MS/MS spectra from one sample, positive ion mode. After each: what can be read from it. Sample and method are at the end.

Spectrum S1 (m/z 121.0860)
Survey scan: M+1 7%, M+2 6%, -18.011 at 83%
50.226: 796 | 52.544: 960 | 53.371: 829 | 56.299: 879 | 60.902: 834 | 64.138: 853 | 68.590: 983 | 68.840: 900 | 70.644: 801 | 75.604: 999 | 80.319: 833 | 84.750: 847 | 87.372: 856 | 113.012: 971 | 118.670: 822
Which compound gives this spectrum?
Composition C5H13O3+; not identified further. A better scan would help confirm this. Some main peaks are unassigned, so the spectrum may be mixed. Observed at 510 s. Energy setting: 35.

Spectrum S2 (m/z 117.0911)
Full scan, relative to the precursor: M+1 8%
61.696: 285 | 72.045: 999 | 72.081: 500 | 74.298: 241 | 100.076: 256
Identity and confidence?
Likely formula C6H12O2 ([M+H]+, ion C6H13O2+). Some main peaks are unassigned, so the spectrum may be mixed. Observed at 510 s. Energy setting: 35.

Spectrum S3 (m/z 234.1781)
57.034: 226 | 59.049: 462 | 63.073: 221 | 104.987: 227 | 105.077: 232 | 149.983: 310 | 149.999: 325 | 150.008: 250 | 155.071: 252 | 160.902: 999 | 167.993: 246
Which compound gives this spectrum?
Composition C12H25O4+; not identified further. What was isolated is the M+1 isotope of that ion. The spectrum may be mixed. Observed at 510 s. Energy setting: 35.

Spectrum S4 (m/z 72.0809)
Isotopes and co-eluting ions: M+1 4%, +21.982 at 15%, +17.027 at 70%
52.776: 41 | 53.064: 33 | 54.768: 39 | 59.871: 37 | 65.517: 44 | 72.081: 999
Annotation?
Composition C4H10N+; not identified further. Another ion of the same compound would help confirm this. Observed at 511 s. Energy setting: 35.

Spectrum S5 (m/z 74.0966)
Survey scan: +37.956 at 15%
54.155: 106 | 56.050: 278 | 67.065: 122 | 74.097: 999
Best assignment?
Composition C4H12N+; not identified further. A better scan would help confirm this. Observed at 512 s. Energy setting: 35.

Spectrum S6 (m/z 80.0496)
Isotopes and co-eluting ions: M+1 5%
53.039: 62 C4H5+ (HCN lost) | 54.784: 11 | 55.323: 12 | 57.394: 11 | 80.050: 999 precursor
Best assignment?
Composition C5H6N+; not identified further. A better scan would help confirm this. Estimated probability 0.97. Observed at 513 s. Energy setting: 35.

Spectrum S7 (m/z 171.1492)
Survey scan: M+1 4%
55.054: 422 C4H7+ | 72.045: 999 C3H6NO+ (C6H13N lost) | 83.086: 265 C6H11+ (C3H8N2O lost) | 89.050: 148 | 89.071: 452 C3H9N2O+ (C6H10 lost) | 94.930: 202 | 112.896: 265 | 118.858: 149 | 171.150: 655 precursor
Identity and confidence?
Tentatively 3-Cyclohexyl-1,1-dimethylurea, CN(C)C(=O)NC1CCCCC1 (C9H18N2O, [M+H]+). Estimated probability 0.60. Observed at 514 s. Energy setting: 35.
Candidates for C9H18N2O [M+H]+, with the chance of each: 3-Cyclohexyl-1,1-dimethylurea, CN(C)C(=O)NC1CCCCC1 (60%) | N,N,4,4,6-pentamethyl-5,6-dihydro-1,3-oxazin-2-amine, CC1CC(C)(C)N=C(N(C)C)O1 (5%) | not listed (35%)

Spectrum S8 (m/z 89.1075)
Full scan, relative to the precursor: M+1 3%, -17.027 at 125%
72.081: 999 C4H10N+ (NH3 lost)
Best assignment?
Likely formula C4H12N2 ([M+H]+, ion C4H13N2+). Class: Organonitrogen compounds. Estimated probability 0.87. Observed at 515 s. Energy setting: 35.
Candidates for C4H12N2 [M+H]+, with the chance of each: Putrescine, NCCCCN (14%) | 1,1-Dimethylethylenediamine, CN(C)CCN (4%) | N-Ethylethylenediamine, CCNCCN (4%) | 3-aminopropyl(methanidyl)azanium, [CH2-][NH2+]CCCN (3%) | not listed (75%)

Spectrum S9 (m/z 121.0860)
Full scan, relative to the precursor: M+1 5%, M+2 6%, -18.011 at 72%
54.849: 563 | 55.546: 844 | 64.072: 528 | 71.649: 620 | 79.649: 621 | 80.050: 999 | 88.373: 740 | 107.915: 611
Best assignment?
Likely formula C5H12O3 ([M+H]+, ion C5H13O3+). Some main peaks are unassigned, so the spectrum may be mixed. Observed at 515 s. Energy setting: 35.

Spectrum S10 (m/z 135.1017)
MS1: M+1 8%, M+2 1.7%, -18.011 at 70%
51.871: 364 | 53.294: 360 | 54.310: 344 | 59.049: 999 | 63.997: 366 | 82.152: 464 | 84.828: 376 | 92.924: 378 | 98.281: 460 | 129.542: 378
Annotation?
Likely formula C6H14O3 ([M+H]+, ion C6H15O3+). Some main peaks are unassigned, so the spectrum may be mixed. Observed at 515 s. Energy setting: 35.

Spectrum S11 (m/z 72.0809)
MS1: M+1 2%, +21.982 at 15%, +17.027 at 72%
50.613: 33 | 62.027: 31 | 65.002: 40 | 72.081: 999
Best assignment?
Tentative composition C4H10N+. Another ion of the same compound would help confirm this. Observed at 516 s. Energy setting: 35.

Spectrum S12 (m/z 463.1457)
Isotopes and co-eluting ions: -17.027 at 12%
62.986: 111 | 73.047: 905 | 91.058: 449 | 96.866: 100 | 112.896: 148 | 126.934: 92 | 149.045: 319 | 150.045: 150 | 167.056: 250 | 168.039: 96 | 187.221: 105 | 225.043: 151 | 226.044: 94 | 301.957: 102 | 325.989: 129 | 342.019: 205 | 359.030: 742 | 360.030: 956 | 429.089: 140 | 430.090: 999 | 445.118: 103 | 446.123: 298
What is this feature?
Likely siloxane background ion. Estimated probability 0.95. Observed at 517 s. Energy setting: 35.

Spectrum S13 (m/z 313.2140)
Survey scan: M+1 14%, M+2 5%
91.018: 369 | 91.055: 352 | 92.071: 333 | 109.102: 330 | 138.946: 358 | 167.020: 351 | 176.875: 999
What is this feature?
Composition C16H34KO3+; not identified further. Another ion of the same compound would help confirm this. Some main peaks are unassigned, so the spectrum may be mixed. Observed at 517 s. Energy setting: 35.

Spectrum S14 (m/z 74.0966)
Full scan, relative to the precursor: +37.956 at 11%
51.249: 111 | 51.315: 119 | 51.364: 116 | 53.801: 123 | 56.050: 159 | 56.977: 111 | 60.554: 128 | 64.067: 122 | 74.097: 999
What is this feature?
Tentative composition C4H12N+. Observed at 517 s. Energy setting: 35.

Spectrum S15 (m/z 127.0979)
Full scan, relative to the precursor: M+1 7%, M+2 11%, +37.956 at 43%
68.050: 464 C4H6N+ (CH5N3 lost) | 84.081: 372 | 85.076: 999 C4H9N2+ (CH2N2 lost) | 110.072: 247 C5H8N3+ (NH3 lost) | 127.098: 281 precursor
Which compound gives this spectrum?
Likely formula C5H10N4 ([M+H]+, ion C5H11N4+). Estimated probability 0.85. Observed at 517 s. Energy setting: 35.
Candidates for C5H10N4 [M+H]+, with the chance of each: 2-(3-cyanopropyl)guanidine, N#CCCCN=C(N)N (49%) | 5,6-dihydro-1H-pyridazine-2-carboximidamide, N=C(N)N1C=CCCN1 (4%) | not listed (47%)

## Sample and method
Species: Vibrio cholerae
MS platform: Thermo Fusion Orbitrap
Material: bacterial cells
Method: hilic pos
Strain: N16961 background
Sample: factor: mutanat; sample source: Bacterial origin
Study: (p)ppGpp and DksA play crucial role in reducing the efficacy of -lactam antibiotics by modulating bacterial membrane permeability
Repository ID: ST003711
